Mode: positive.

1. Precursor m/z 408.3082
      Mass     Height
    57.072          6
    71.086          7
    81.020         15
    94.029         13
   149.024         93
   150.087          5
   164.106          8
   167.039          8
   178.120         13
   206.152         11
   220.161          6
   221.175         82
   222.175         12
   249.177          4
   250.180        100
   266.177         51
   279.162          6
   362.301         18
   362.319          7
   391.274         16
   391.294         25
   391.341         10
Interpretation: Tentative composition C24H42NO4+. This scan alone may not settle the call. Observed at 203 s.
Peak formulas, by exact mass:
266.177: C15H24NO3+
250.180: C15H24NO2+
221.175: C11H25O4+
164.106: C10H14NO+
149.024: C8H5O3+
71.086: C5H11+

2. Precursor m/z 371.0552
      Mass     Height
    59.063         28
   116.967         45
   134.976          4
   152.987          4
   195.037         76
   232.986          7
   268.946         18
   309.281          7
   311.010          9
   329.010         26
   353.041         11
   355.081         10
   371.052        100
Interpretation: Reads as metal adduct ion. Observed at 205 s.

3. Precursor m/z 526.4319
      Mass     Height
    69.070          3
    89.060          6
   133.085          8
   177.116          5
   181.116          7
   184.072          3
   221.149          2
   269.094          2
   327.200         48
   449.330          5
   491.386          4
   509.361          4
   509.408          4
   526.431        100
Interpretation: Ion C27H60NO8+, likely [M+NH4]+ of C27H56O8; structure open. This scan alone may not settle the call. Observed at 211 s.
Peak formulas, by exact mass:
526.431: C27H60NO8+ (precursor)
509.408: C27H57O8+ (loss of NH3)
327.200: C14H31O8+
177.116: C11H15NO+•
69.070: C5H9+

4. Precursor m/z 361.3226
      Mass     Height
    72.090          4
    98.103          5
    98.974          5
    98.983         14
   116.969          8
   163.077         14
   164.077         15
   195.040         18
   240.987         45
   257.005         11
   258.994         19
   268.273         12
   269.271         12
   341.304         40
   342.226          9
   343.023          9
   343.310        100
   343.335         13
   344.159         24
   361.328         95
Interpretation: Tentative composition C21H43O4+. What was isolated is the M+2 isotope of that ion. Observed at 218 s.

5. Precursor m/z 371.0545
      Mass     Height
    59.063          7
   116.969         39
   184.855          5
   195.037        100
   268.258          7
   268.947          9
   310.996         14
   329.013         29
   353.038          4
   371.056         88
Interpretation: Reads as metal adduct ion. Observed at 218 s.

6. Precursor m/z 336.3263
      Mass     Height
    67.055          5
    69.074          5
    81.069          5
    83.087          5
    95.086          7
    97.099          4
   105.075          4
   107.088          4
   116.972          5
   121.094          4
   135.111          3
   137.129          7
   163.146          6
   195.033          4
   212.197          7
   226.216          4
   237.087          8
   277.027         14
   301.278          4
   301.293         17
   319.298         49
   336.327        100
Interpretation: Ion formula C22H42NO+; adduct and structure open. Observed at 249 s.

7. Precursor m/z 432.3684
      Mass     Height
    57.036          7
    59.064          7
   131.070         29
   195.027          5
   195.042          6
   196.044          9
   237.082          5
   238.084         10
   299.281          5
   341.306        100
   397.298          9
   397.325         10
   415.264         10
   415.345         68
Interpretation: Tentative composition C24H50NO5+. Observed at 254 s.
Peak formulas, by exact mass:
415.345: C24H47O5+ (loss of NH3)
341.306: C21H41O3+ (loss of C3H9NO2)
131.070: C6H11O3+

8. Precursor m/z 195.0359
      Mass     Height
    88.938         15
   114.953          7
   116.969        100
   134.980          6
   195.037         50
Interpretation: Reads as inorganic or metal-containing ion. Observed at 256 s.

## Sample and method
Source: Homo sapiens
Study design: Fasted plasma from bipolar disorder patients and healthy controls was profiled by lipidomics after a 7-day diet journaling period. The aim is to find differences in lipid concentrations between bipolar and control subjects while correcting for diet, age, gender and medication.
This injection: clinical group: bipolar disorder (type I); method: positive mode QTOF; material: fasted plasma
Title: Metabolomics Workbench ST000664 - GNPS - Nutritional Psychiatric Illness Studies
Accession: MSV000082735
